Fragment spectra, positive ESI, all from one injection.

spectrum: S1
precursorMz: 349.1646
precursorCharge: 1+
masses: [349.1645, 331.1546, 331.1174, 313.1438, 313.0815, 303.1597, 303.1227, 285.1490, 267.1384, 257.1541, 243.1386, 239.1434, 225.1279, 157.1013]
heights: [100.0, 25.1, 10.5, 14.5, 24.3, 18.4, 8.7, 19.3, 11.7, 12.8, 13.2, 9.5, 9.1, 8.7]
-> Likely formula C19H24O6 ([M+H]+, ion C19H25O6+). RT = 5.8 min.
Peak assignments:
  157.1013 = C12H13+ (C7H12O6 lost)
  225.1279 = C16H17O+ (C3H8O5 lost)
  239.1434 = C17H19O+ (C2H6O5 lost)
  243.1386 = C16H19O2+ (C3H6O4 lost)
  257.1541 = C17H21O2+ (C2H4O4 lost)
  267.1384 = C18H19O2+ (CH6O4 lost)
  285.1490 = C18H21O3+ (CH2O2 + H2O lost)
  303.1227 = C17H19O5+ (C2H6O lost)
  303.1597 = C18H23O4+ (CH2O2 lost)
  313.1438 = C19H21O4+ (2 H2O lost)
  331.1546 = C19H23O5+ (H2O lost)
  349.1645 = C19H25O6+ precursor

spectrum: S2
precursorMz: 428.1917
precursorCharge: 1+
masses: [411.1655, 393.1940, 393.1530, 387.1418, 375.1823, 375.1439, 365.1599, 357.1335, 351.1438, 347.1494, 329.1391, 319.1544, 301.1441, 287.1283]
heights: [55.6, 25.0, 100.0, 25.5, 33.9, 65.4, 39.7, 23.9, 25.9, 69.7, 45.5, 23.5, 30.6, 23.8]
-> Likely formula C20H26O9 ([M+NH4]+, ion C20H30NO9+). RT = 5.5 min.
Peak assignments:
  287.1283 = C17H19O4+ (C3H11NO5 lost)
  301.1441 = C18H21O4+ (C2H9NO5 lost)
  319.1544 = C18H23O5+ (C2H7NO4 lost)
  329.1391 = C19H21O5+ (CH9NO4 lost)
  347.1494 = C19H23O6+ (CH7NO3 lost)
  351.1438 = C18H23O7+ (C2H7NO2 lost)
  357.1335 = C20H21O6+ (H9NO3 lost)
  365.1599 = C19H25O7+ (CH5NO2 lost)
  375.1439 = C20H23O7+ (2 H2O + NH3 lost)
  411.1655 = C20H27O9+ (NH3 lost)

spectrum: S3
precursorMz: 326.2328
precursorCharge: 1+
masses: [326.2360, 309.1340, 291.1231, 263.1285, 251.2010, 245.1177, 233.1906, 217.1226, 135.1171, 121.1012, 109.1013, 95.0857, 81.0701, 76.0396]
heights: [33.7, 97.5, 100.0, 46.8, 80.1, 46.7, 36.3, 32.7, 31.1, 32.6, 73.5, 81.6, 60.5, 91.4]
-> The ion is C18H32NO4+. RT = 5.3 min.
Peak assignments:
  76.0396 = C2H6NO2+
  81.0701 = C6H9+
  95.0857 = C7H11+
  109.1013 = C8H13+
  121.1012 = C9H13+
  135.1171 = C10H15+ (C8H17NO4 lost)
  233.1906 = C16H25O+ (C2H7NO3 lost)
  251.2010 = C16H27O2+ (C2H5NO2 lost)
  326.2360 = C18H32NO4+ precursor

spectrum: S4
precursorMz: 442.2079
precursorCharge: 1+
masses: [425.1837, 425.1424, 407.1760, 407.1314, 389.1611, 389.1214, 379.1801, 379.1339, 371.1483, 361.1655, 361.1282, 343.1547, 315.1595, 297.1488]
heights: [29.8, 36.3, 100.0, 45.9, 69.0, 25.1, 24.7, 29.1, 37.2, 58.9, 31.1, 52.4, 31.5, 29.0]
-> Likely formula C21H28O9 ([M+NH4]+, ion C21H32NO9+). RT = 5.5 min.
Peak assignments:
  297.1488 = C19H21O3+ (C2H11NO6 lost)
  315.1595 = C19H23O4+ (C2H9NO5 lost)
  343.1547 = C20H23O5+ (CH9NO4 lost)
  361.1282 = C19H21O7+ (C2H11NO2 lost)
  361.1655 = C20H25O6+ (CH7NO3 lost)
  389.1611 = C21H25O7+ (2 H2O + NH3 lost)

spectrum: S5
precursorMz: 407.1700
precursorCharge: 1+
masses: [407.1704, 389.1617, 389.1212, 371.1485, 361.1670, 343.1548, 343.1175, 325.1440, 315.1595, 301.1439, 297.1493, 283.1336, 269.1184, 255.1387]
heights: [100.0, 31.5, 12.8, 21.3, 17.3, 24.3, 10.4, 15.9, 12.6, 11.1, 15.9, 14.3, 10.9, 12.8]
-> Likely formula C21H26O8 ([M+H]+, ion C21H27O8+). RT = 5.3 min.
Peak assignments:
  255.1387 = C17H19O2+ (C4H8O6 lost)
  269.1184 = C17H17O3+ (C4H10O5 lost)
  283.1336 = C18H19O3+ (C3H8O5 lost)
  297.1493 = C19H21O3+ (C2H6O5 lost)
  301.1439 = C18H21O4+ (C3H6O4 lost)
  315.1595 = C19H23O4+ (C2H4O4 lost)
  325.1440 = C20H21O4+ (CH6O4 lost)
  343.1175 = C19H19O6+ (C2H8O2 lost)
  343.1548 = C20H23O5+ (CH2O2 + H2O lost)
  371.1485 = C21H23O6+ (2 H2O lost)
  407.1704 = C21H27O8+ precursor

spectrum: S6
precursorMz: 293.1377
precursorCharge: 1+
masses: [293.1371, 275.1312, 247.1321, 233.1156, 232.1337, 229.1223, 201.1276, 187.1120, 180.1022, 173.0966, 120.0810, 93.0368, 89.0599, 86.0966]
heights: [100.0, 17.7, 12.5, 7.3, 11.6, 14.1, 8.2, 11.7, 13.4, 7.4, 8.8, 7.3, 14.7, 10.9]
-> Losses from the precursor: CH2O2 to 247.1321, C2H4O2 to 233.1156, CH2O2 + H2O to 229.1223. Fragments with one fitting formula: 120.0810 C8H10N+, 89.0599 C4H9O2+, 86.0966 C5H12N+. Formula: undetermined. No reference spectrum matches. RT = 5.4 min

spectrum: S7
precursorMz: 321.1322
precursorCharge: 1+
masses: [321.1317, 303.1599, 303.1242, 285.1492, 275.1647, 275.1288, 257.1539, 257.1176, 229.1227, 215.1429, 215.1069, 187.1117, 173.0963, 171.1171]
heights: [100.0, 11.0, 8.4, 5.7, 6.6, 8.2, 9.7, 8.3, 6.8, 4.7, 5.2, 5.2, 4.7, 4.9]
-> Fragments with one fitting formula: 171.1171 C13H15+. Formula: undetermined. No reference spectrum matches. RT = 5.3 min

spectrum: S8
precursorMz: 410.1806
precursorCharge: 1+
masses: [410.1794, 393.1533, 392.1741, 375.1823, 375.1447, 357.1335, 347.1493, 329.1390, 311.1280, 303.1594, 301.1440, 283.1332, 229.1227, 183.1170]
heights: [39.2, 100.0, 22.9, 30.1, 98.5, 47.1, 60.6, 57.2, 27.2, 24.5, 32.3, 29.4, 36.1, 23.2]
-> Likely formula C20H24O8 ([M+NH4]+, ion C20H28NO8+). RT = 5.2 min.
Peak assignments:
  183.1170 = C14H15+
  229.1227 = C15H17O2+ (C5H11NO6 lost)
  283.1332 = C18H19O3+ (C2H9NO5 lost)
  301.1440 = C18H21O4+ (C2H7NO4 lost)
  303.1594 = C18H23O4+ (C2H5NO4 lost)
  311.1280 = C19H19O4+ (CH9NO4 lost)
  329.1390 = C19H21O5+ (CH7NO3 lost)
  347.1493 = C19H23O6+ (CH5NO2 lost)
  357.1335 = C20H21O6+ (2 H2O + NH3 lost)
  375.1447 = C20H23O7+ (H2O + NH3 lost)
  410.1794 = C20H28NO8+ precursor

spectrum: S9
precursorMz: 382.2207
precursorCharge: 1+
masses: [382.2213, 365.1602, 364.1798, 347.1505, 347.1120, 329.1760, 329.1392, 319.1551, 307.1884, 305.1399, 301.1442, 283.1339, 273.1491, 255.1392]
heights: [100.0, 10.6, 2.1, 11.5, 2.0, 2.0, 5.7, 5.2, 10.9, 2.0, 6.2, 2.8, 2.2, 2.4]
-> Losses from the precursor: C2H5NO2 to 307.1884. Formula: undetermined. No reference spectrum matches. RT = 5.7 min

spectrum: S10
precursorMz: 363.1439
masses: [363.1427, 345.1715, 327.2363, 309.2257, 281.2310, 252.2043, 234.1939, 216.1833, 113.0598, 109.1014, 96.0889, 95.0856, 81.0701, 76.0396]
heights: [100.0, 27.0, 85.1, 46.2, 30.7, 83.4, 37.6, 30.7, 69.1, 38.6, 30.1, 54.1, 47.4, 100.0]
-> Best ion formula, uncertain: C19H23O7+. RT = 5.3 min

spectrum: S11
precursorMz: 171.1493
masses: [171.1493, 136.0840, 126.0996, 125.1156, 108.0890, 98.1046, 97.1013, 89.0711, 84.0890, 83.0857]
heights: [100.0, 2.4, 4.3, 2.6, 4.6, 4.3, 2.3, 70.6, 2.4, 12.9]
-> Likely formula C9H18N2O ([M+H]+, ion C9H19N2O+). RT = 5.6 min.
Peak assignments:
  83.0857 = C6H11+ (C3H8N2O lost)
  89.0711 = C3H9N2O+ (C6H10 lost)
  171.1493 = C9H19N2O+ precursor
Possible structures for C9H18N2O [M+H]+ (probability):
  2-amino-N-cyclohexylpropanamide, CC(N)C(=O)NC1CCCCC1: 0.08
  2-(methylamino)-N-(1-methylcyclopentyl)acetamide, CNCC(=O)NC1(C)CCCC1: 0.04
  1-Cyclohexyl-3-ethylurea, CCNC(=O)NC1CCCCC1: 0.04
  something else: 0.84

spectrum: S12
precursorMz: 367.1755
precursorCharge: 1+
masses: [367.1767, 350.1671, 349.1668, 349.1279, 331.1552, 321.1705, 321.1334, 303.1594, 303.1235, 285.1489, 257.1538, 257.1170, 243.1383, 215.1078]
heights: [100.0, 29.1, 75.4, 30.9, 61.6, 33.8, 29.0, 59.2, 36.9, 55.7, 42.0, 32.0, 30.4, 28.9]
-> Likely formula C19H26O7 ([M+H]+, ion C19H27O7+). RT = 5.9 min.
Peak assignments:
  215.1078 = C14H15O2+ (C5H12O5 lost)
  243.1383 = C16H19O2+ (C3H8O5 lost)
  257.1170 = C16H17O3+ (C3H10O4 lost)
  257.1538 = C17H21O2+ (C2H6O5 lost)
  285.1489 = C18H21O3+ (CH6O4 lost)
  303.1235 = C17H19O5+ (C2H8O2 lost)
  303.1594 = C18H23O4+ (CH2O2 + H2O lost)
  321.1334 = C17H21O6+ (C2H6O lost)
  321.1705 = C18H25O5+ (CH2O2 lost)
  331.1552 = C19H23O5+ (2 H2O lost)
  367.1767 = C19H27O7+ precursor

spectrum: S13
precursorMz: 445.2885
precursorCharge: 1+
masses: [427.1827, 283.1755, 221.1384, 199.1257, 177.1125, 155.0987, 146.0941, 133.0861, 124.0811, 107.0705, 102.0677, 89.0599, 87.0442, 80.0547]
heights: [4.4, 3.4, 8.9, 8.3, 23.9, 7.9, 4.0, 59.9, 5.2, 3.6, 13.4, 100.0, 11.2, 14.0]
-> Fragments with one fitting formula: 133.0861 C6H13O3+, 89.0599 C4H9O2+, 87.0442 C4H7O2+. Formula: undetermined. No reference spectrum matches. RT = 5.3 min

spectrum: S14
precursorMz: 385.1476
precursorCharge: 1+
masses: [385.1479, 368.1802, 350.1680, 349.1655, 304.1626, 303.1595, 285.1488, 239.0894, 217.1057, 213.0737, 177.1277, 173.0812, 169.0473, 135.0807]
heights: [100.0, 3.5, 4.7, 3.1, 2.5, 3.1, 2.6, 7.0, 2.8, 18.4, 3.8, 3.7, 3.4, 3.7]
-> Best ion formula, uncertain: C16H26NaO9+. RT = 5.7 min.
Peak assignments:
  135.0807 = C9H11O+
  169.0473 = C6H10NaO4+
  173.0812 = C8H13O4+
  177.1277 = C12H17O+
  213.0737 = C8H14NaO5+ (C8H12O4 lost)
  217.1057 = C8H18NaO5+ (C8H8O4 lost)
  239.0894 = C10H16NaO5+ (C6H10O4 lost)
  385.1479 = C16H26NaO9+ precursor

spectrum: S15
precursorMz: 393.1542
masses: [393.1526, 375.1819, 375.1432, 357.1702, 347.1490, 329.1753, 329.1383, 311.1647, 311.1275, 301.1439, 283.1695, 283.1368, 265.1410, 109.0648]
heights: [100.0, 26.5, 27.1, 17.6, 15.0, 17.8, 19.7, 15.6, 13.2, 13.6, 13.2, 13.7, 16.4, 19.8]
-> Best ion formula, uncertain: C20H25O8+. RT = 6.0 min.
Peak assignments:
  109.0648 = C7H9O+
  301.1439 = C18H21O4+ (C2H4O4 lost)
  311.1275 = C19H19O4+ (CH6O4 lost)
  329.1383 = C19H21O5+ (CH2O2 + H2O lost)
  347.1490 = C19H23O6+ (CH2O2 lost)
  375.1432 = C20H23O7+ (H2O lost)
  393.1526 = C20H25O8+ precursor

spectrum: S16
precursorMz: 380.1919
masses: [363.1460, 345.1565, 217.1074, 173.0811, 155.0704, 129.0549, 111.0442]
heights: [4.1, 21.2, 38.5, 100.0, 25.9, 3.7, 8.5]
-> Likely O=C(O)CCCCC(=O)OCCOCCOC(=O)CCCCC(=O)O (C16H26O9, [M+NH4]+). RT = 5.7 min.
Peak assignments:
  111.0442 = C6H7O2+
  155.0704 = C8H11O3+
  173.0811 = C8H13O4+ (piece *CCOC(=O)CCCCC(=O)O)
  217.1074 = C10H17O5+ (piece *CCOCCOC(=O)CCCCC(=O)O)
Possible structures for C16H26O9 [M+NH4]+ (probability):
  O=C(O)CCCCC(=O)OCCOCCOC(=O)CCCCC(=O)O: 0.79
  something else: 0.21

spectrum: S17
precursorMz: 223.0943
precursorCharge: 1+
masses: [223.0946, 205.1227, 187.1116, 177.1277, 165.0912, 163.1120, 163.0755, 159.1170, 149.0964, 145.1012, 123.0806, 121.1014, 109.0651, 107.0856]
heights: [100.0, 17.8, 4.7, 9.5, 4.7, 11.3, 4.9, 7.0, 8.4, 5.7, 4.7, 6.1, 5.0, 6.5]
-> Best ion formula, uncertain: C10H16NaO4+. RT = 5.8 min.
Peak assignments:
  107.0856 = C8H11+ (C2H5NaO4 lost)
  109.0651 = C7H9O+ (C3H7NaO3 lost)
  121.1014 = C9H13+ (CH3NaO4 lost)
  123.0806 = C8H11O+ (C2H5NaO3 lost)
  149.0964 = C10H13O+ (H3NaO3 lost)
  163.0755 = C10H11O2+ (H5NaO2 lost)
  165.0912 = C10H13O2+ (H3NaO2 lost)
  223.0946 = C10H16NaO4+ precursor

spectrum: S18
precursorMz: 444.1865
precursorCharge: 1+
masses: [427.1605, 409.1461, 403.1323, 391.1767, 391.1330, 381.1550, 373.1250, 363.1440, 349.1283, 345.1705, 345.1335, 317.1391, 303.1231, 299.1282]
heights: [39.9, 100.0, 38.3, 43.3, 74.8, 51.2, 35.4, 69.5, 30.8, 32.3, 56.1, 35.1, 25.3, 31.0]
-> Likely formula C20H26O10 ([M+NH4]+, ion C20H30NO10+). This scan alone may not settle the call. RT = 5.2 min.
Peak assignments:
  299.1282 = C18H19O4+ (C2H11NO6 lost)
  303.1231 = C17H19O5+ (C3H11NO5 lost)
  317.1391 = C18H21O5+ (C2H9NO5 lost)
  345.1335 = C19H21O6+ (CH9NO4 lost)
  349.1283 = C18H21O7+ (C2H9NO3 lost)
  363.1440 = C19H23O7+ (CH7NO3 lost)
  381.1550 = C19H25O8+ (CH5NO2 lost)
  427.1605 = C20H27O10+ (NH3 lost)

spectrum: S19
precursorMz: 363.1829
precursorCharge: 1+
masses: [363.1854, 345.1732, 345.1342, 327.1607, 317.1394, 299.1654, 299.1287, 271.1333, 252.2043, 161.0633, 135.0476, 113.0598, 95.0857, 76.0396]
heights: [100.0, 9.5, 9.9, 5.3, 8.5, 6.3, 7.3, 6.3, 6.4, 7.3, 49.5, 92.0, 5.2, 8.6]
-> Losses from the precursor: H2O to 345.1732. Fragments with one fitting formula: 113.0598 C6H9O2+, 95.0857 C7H11+, 76.0396 C2H6NO2+. Formula: undetermined. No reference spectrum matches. RT = 5.4 min

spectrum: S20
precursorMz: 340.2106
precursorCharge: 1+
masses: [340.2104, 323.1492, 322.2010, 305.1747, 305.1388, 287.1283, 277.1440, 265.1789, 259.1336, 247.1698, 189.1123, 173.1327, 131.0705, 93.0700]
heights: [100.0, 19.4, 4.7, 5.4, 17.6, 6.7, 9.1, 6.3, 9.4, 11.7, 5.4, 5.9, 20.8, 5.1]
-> Likely formula C16H31NO5 ([M+Na]+, ion C16H31NNaO5+). This ion alone may not settle the call. RT = 5.6 min.
Peak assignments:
  93.0700 = C7H9+
  131.0705 = C6H11O3+
  173.1327 = C13H17+ (C3H14NNaO5 lost)
  189.1123 = C9H17O4+ (C7H14NNaO lost)
  247.1698 = C16H23O2+ (H8NNaO3 lost)
  340.2104 = C16H31NNaO5+ precursor

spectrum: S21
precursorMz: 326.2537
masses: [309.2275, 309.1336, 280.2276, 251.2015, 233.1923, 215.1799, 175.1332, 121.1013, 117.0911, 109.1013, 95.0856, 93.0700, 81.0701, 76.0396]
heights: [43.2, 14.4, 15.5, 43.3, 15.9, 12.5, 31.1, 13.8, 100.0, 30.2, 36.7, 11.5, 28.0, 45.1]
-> The ion is C15H36NO6+. This scan alone may not settle the call. RT = 5.5 min.
Peak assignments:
  81.0701 = C6H9+
  93.0700 = C7H9+
  95.0856 = C7H11+
  109.1013 = C8H13+
  117.0911 = C6H13O2+
  121.1013 = C9H13+
  175.1332 = C9H19O3+ (C6H17NO3 lost)
  309.2275 = C15H33O6+ (NH3 lost)

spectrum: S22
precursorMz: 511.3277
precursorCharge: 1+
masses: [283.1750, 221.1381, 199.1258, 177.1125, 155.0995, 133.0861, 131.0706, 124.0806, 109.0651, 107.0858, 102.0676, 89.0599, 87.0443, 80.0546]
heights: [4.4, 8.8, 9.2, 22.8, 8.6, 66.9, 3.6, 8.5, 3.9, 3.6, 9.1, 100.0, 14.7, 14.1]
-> Ranked ion formulas (unconfirmed): C28H47O8+ (72% of fragment height). The first would be C28H46O8 as [M+H]+. Assuming C28H47O8+: assigned ions: 283.1750 C12H27O7+, 87.0443 C4H7O2+. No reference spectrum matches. RT = 5.6 min

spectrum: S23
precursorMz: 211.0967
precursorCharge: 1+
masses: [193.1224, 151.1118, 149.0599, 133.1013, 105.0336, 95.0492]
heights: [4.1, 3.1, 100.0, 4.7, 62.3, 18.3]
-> [M+H]+ of C11H14O4; a weak lead is 2-(2-Hydroxyethoxy)ethyl benzoate, O=C(OCCOCCO)c1ccccc1 or something close to it. RT = 5.7 min.
Peak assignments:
  95.0492 = C6H7O+ (C5H8O3 lost)
  105.0336 = C7H5O+ (C4H10O3 lost)
  133.1013 = C10H13+ (CH2O4 lost)
  149.0599 = C9H9O2+ (C2H6O2 lost)
Possible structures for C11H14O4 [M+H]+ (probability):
  2-(2-Hydroxyethoxy)ethyl benzoate, O=C(OCCOCCO)c1ccccc1: 0.40
  something else: 0.60

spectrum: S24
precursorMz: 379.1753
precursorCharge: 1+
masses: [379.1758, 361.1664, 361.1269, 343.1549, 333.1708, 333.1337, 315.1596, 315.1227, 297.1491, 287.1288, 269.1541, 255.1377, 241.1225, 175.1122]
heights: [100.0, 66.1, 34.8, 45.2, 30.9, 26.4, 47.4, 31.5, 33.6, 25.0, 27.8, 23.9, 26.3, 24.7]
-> Likely formula C20H26O7 ([M+H]+, ion C20H27O7+). RT = 5.6 min.
Peak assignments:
  175.1122 = C12H15O+
  241.1225 = C16H17O2+ (C4H10O5 lost)
  255.1377 = C17H19O2+ (C3H8O5 lost)
  269.1541 = C18H21O2+ (C2H6O5 lost)
  287.1288 = C17H19O4+ (C3H8O3 lost)
  297.1491 = C19H21O3+ (CH6O4 lost)
  315.1227 = C18H19O5+ (C2H8O2 lost)
  315.1596 = C19H23O4+ (CH2O2 + H2O lost)
  333.1337 = C18H21O6+ (C2H6O lost)
  333.1708 = C19H25O5+ (CH2O2 lost)
  343.1549 = C20H23O5+ (2 H2O lost)
  379.1758 = C20H27O7+ precursor

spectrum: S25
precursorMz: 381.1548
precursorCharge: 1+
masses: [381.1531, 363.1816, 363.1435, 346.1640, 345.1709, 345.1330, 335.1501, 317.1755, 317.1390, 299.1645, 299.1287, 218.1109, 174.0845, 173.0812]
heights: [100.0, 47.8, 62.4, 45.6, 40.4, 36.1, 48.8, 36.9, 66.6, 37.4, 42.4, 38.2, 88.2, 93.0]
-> Likely formula C19H24O8 ([M+H]+, ion C19H25O8+). This scan alone may not settle the call. RT = 5.7 min.
Peak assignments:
  173.0812 = C8H13O4+
  299.1287 = C18H19O4+ (CH6O4 lost)
  317.1390 = C18H21O5+ (CH2O2 + H2O lost)
  335.1501 = C18H23O6+ (CH2O2 lost)
  345.1330 = C19H21O6+ (2 H2O lost)
  363.1435 = C19H23O7+ (H2O lost)
  381.1531 = C19H25O8+ precursor
Possible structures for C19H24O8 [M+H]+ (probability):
  Cedronolactone E, CC1C(O)C2=C3C(C)(CC4OC(=O)C(O)C1C34CO)C1OC(=O)CC1(C)O2: 0.10
  CC(C)c1oc(=O)cc2c1C(O)C1OC(=O)C3(C)C(O)C(O)C(O)C2(C)C13 (in silico): 0.10
  something else: 0.80

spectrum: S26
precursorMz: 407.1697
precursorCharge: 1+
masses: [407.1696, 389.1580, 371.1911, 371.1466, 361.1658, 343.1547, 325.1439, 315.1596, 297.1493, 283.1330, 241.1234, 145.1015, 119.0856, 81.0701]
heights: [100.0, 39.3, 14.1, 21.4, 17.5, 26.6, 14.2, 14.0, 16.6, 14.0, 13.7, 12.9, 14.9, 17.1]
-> Likely formula C21H26O8 ([M+H]+, ion C21H27O8+). RT = 6.0 min.
Peak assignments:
  81.0701 = C6H9+
  119.0856 = C9H11+
  145.1015 = C11H13+
  241.1234 = C16H17O2+ (C5H10O6 lost)
  283.1330 = C18H19O3+ (C3H8O5 lost)
  297.1493 = C19H21O3+ (C2H6O5 lost)
  315.1596 = C19H23O4+ (C2H4O4 lost)
  325.1439 = C20H21O4+ (CH6O4 lost)
  343.1547 = C20H23O5+ (CH2O2 + H2O lost)
  361.1658 = C20H25O6+ (CH2O2 lost)
  407.1696 = C21H27O8+ precursor

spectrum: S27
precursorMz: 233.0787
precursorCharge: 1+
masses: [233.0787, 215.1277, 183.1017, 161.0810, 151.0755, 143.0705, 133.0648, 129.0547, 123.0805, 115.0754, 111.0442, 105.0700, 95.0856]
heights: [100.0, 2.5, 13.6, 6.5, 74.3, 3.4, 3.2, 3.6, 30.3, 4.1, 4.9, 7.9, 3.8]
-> Best ion formula, uncertain: C11H14NaO4+. RT = 5.7 min.
Peak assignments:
  95.0856 = C7H11+ (C4H3NaO4 lost)
  105.0700 = C8H9+ (C3H5NaO4 lost)
  111.0442 = C6H7O2+ (C5H7NaO2 lost)
  115.0754 = C6H11O2+ (C5H3NaO2 lost)
  123.0805 = C8H11O+ (C3H3NaO3 lost)
  129.0547 = C6H9O3+ (C5H5NaO lost)
  133.0648 = C9H9O+ (C2H5NaO3 lost)
  143.0705 = C7H11O3+ (C4H3NaO lost)
  151.0755 = C9H11O2+ (C2H3NaO2 lost)
  161.0810 = C7H13O4+ (C4HNa lost)
  233.0787 = C11H14NaO4+ precursor

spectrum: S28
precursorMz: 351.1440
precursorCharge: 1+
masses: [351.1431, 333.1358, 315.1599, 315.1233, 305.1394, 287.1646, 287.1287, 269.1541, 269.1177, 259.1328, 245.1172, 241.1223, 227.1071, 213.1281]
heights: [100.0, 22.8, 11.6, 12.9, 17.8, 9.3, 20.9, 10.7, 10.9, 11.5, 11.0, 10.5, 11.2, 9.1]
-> Likely formula C18H22O7 ([M+H]+, ion C18H23O7+). RT = 5.2 min.
Peak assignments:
  213.1281 = C15H17O+ (C3H6O6 lost)
  227.1071 = C15H15O2+ (C3H8O5 lost)
  241.1223 = C16H17O2+ (C2H6O5 lost)
  245.1172 = C15H17O3+ (C3H6O4 lost)
  259.1328 = C16H19O3+ (C2H4O4 lost)
  269.1177 = C17H17O3+ (CH6O4 lost)
  287.1287 = C17H19O4+ (CH2O2 + H2O lost)
  305.1394 = C17H21O5+ (CH2O2 lost)
  315.1233 = C18H19O5+ (2 H2O lost)
  351.1431 = C18H23O7+ precursor

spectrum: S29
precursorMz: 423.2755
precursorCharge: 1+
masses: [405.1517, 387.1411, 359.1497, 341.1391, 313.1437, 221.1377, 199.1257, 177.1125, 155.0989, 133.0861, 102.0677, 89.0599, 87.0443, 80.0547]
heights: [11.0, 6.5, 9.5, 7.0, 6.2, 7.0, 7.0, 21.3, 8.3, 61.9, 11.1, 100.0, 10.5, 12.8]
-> Fragments with one fitting formula: 133.0861 C6H13O3+, 89.0599 C4H9O2+, 87.0443 C4H7O2+. Formula: undetermined. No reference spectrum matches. RT = 5.2 min

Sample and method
Mass spectrometer: Q Exactive
Study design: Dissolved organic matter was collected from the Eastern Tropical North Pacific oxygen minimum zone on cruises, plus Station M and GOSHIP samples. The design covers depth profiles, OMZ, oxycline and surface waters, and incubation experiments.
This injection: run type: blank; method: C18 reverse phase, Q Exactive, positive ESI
Study: Lab ETNP 2017 and 2018
Accession: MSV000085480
